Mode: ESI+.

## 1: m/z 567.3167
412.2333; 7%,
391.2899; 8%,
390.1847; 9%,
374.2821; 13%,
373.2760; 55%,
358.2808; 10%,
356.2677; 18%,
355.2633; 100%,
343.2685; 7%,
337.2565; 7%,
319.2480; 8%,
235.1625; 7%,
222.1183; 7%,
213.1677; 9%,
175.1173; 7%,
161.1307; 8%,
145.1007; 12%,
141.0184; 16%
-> Fragment formulas: 373.2760 C24H37O3+, 355.2633 C24H35O2+, 141.0184 C6H5O4+. Ion C30H47O10+, likely [M+H]+ of C30H46O10; structure open. Class: Steroids and steroid derivatives. (p = 0.82). Retention time: 321 s.

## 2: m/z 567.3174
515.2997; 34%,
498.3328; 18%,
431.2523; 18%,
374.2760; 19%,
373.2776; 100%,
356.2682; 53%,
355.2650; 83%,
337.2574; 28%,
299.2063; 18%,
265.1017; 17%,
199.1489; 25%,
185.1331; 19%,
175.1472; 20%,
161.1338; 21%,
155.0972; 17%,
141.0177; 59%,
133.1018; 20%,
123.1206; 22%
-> Peaks explained: 373.2776 C24H37O3+, 355.2650 C24H35O2+, 199.1489 C15H19+, 161.1338 C12H17+. Ion formula C30H47O10+; adduct and structure open. Retention time: 322 s.

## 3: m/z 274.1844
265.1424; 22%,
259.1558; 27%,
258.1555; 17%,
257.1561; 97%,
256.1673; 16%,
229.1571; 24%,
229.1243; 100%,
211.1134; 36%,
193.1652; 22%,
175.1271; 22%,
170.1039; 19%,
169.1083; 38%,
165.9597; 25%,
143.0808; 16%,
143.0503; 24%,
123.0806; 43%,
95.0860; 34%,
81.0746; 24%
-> Ion formula probably C14H28NO2S+. A better scan would help confirm this. Retention time: 322 s.

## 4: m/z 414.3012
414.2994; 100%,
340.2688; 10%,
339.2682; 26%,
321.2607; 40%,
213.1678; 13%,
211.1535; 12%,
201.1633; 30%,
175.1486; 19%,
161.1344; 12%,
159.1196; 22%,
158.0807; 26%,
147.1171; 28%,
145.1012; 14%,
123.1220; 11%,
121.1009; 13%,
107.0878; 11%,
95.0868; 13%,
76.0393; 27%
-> Neutral losses: C2H5NO2 to 339.2682. Ion formula C26H40NO3+; adduct and structure open. A better scan would help confirm this. Retention time: 323 s.

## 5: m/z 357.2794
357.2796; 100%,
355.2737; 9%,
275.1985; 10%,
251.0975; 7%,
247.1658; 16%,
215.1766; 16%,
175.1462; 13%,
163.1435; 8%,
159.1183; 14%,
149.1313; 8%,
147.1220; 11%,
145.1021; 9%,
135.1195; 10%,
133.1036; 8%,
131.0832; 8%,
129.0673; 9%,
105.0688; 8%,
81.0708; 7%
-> Ion formula C24H37O2+; adduct and structure open. Retention time: 323 s.

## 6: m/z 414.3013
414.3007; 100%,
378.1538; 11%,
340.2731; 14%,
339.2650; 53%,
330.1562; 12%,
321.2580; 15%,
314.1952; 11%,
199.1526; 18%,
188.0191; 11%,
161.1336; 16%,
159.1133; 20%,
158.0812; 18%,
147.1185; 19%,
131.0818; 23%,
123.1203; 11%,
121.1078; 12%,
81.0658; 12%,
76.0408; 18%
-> Ion formula C26H40NO3+; adduct and structure open. Retention time: 324 s.

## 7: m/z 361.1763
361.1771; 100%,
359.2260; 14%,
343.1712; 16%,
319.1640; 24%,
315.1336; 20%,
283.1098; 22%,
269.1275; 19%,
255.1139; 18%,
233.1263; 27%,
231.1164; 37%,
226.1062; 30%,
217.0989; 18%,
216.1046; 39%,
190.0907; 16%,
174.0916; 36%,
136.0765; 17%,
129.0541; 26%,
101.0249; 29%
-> Neutral losses: C2H6O to 315.1336. Fragment formulas: 315.1336 C17H19N2O4+, 283.1098 C16H15N2O3+, 255.1139 C15H15N2O2+, 231.1164 C18H15+, 174.0916 C11H12NO+, 129.0541 C6H9O3+. Ion formula probably C19H25N2O5+. Retention time: 325 s.

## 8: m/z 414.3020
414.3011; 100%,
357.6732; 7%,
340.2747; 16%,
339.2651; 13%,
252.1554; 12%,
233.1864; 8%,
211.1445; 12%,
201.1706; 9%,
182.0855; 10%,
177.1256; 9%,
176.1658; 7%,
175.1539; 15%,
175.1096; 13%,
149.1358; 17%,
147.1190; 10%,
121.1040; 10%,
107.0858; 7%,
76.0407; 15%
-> Ion formula C26H40NO3+; adduct and structure open. Retention time: 325 s.

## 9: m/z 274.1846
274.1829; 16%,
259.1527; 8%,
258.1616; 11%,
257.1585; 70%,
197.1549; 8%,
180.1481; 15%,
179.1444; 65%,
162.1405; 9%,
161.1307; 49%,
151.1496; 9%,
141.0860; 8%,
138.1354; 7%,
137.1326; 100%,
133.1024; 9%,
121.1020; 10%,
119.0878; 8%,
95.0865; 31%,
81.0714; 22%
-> Neutral losses: NH3 to 257.1585. Assigned ions: 257.1585 C14H25O2S+, 179.1444 C12H19O+, 137.1326 C10H17+. Ion formula probably C14H28NO2S+. (p = 0.70). Retention time: 328 s.

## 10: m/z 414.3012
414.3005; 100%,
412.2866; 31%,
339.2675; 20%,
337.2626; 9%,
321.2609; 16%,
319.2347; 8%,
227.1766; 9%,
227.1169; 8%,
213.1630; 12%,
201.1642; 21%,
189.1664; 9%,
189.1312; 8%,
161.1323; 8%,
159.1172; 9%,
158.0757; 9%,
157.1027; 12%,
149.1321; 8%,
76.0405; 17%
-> Ion formula probably C26H40NO3+. Retention time: 329 s.

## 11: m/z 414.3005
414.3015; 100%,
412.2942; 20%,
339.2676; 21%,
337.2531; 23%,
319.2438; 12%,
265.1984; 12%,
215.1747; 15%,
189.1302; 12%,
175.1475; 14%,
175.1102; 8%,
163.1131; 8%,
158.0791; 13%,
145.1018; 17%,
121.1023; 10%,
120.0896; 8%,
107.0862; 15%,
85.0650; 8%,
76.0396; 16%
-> Neutral losses: C2H5NO2 to 339.2676. Ion formula probably C26H40NO3+. Retention time: 330 s.

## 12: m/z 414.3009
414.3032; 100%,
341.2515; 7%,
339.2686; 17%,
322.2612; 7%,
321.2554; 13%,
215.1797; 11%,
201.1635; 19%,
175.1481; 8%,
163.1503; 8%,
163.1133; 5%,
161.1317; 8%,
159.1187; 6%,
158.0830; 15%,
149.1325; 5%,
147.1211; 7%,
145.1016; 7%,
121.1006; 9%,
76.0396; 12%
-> Neutral losses: C2H5NO2 to 339.2686. Fragments: 339.2686 C24H35O+, 215.1797 C16H23+, 201.1635 C15H21+, 76.0396 C2H6NO2+. Ion formula C26H40NO3+; adduct and structure open. May be an in-source fragment. Retention time: 334 s.

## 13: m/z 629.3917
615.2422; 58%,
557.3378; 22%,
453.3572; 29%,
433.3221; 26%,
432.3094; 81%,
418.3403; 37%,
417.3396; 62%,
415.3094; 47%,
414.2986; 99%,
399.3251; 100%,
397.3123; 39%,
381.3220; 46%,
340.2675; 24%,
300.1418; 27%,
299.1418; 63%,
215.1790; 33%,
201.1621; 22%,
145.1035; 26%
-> Main product ions: 417.3396 C27H45O3+, 415.3094 C23H43O6+, 399.3251 C27H43O2+. Ion formula probably C33H57O11+. Retention time: 334 s.

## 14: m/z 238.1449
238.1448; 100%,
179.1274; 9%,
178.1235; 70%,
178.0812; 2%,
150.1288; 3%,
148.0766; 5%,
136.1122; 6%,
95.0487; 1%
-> Neutral losses: C2H4O2 to 178.1235. Ion C13H20NO3+, likely [M+H]+ of C13H19NO3; structure open. (p = 0.85). Retention time: 336 s.

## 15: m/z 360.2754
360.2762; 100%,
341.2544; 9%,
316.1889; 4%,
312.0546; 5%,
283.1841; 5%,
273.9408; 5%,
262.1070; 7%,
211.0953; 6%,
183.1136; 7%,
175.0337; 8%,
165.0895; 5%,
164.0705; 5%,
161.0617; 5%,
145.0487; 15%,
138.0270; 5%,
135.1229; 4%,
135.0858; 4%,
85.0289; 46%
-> Peaks explained: 164.0705 C9H10NO2+, 85.0289 C4H5O2+. Ion formula probably C19H38NO5+. Retention time: 336 s.

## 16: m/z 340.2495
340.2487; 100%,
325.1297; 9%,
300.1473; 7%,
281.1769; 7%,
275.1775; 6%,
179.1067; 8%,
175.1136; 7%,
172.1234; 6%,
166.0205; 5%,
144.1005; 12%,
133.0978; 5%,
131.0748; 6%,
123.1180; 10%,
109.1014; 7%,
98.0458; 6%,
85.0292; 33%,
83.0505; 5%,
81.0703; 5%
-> Neutral losses: C3H9N to 281.1769. Ion formula probably C19H34NO4+. Retention time: 336 s.

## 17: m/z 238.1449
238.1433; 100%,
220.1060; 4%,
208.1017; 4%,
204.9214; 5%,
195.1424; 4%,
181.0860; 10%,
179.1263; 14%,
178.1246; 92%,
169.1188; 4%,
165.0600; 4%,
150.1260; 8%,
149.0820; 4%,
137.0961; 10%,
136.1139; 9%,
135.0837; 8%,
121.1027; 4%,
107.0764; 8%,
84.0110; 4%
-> Neutral losses: C2H4O2 to 178.1246. Ion formula C13H20NO3+; adduct and structure open. A better scan would help confirm this. Retention time: 338 s.

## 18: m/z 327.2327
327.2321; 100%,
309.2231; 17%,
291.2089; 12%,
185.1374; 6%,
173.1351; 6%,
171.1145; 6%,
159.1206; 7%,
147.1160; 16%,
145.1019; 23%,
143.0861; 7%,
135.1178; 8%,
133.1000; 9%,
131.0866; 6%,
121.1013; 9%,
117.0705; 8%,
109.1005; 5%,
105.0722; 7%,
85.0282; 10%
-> Neutral losses: H2O to 309.2231. Ion formula C22H31O2+; adduct and structure open. A better scan would help confirm this. Retention time: 340 s.

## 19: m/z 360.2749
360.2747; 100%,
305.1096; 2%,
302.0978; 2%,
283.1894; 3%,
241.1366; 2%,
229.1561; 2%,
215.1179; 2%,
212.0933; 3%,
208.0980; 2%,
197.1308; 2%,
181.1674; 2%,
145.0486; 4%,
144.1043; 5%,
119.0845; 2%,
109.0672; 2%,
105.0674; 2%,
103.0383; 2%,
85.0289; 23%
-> Ion formula probably C19H38NO5+. A better scan would help confirm this. (p = 0.88). Retention time: 340 s.

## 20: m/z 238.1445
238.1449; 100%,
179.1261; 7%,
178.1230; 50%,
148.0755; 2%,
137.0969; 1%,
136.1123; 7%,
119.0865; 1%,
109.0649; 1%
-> Neutral losses: C2H4O2 to 178.1230. Ion C13H20NO3+, likely [M+H]+ of C13H19NO3; structure open. (p = 0.85). Retention time: 340 s.

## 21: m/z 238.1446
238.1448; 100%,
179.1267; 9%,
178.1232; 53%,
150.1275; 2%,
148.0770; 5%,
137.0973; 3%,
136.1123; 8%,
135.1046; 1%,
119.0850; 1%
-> Neutral losses: C2H4O2 to 178.1232. Ion C13H20NO3+, likely [M+H]+ of C13H19NO3; structure open. (p = 0.85). Retention time: 341 s.

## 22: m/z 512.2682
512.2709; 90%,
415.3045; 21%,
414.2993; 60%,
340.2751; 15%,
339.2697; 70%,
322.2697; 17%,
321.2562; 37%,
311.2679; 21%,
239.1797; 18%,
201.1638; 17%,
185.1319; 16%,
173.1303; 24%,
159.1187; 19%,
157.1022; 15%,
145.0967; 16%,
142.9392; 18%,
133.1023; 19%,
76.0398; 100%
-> Assigned ions: 339.2697 C24H35O+, 133.1023 C10H13+, 76.0398 C2H6NO2+. Ion formula probably C26H42NO7S+. Class: Steroids and steroid derivatives. (p = 0.59). Retention time: 342 s.
Chance of each structure: CC(CCC(=O)NCC(=O)O)C1CCC2C3CC=C4CC(OS(=O)(=O)O)CCC4(C)C3CCC12C as [M+H]+: 14% | CC(CCC(=O)NCC(=O)O)C1CCC2C3C(O)CC4CC(OS(=O)(=O)O)CCC4(C)C3CCC12C as [M+H-H2O]+: 11% | none of these: 75%

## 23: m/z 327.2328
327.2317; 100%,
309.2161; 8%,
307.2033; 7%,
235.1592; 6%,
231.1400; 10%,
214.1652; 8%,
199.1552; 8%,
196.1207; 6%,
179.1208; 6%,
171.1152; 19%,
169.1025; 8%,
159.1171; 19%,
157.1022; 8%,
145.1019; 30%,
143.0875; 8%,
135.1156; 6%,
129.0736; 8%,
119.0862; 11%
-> Ion formula C22H31O2+; adduct and structure open. Retention time: 342 s.

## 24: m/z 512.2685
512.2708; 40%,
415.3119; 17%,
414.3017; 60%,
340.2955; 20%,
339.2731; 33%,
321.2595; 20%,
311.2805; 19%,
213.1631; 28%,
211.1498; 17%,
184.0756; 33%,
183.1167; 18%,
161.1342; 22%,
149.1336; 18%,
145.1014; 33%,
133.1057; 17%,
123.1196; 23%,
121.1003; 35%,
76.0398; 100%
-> By mass alone: 161.1342 C12H17+, 149.1336 C11H17+, 145.1014 C11H13+, 76.0398 C2H6NO2+. Formula: undetermined. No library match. Retention time: 343 s.

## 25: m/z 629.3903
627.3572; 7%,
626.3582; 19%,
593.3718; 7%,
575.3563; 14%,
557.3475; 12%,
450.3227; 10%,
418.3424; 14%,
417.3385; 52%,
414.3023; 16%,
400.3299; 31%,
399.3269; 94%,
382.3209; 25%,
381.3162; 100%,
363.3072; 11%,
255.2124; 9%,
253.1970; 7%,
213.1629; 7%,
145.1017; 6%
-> Assigned ions: 557.3475 C33H49O7+, 417.3385 C27H45O3+, 399.3269 C27H43O2+, 255.2124 C19H27+. Ion C33H57O11+, likely [M+H]+ of C33H56O11; structure open. Retention time: 344 s.

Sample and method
Organism: Homo sapiens
Instrument: maXis 4G
Study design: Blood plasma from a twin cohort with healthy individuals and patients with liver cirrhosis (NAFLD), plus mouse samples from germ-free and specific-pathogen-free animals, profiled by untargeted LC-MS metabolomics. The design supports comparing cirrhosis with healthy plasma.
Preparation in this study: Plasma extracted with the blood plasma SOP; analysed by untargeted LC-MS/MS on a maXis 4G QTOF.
Clinical group: healthy
Material: blood plasma
Title: Nobel twin study blood plasma
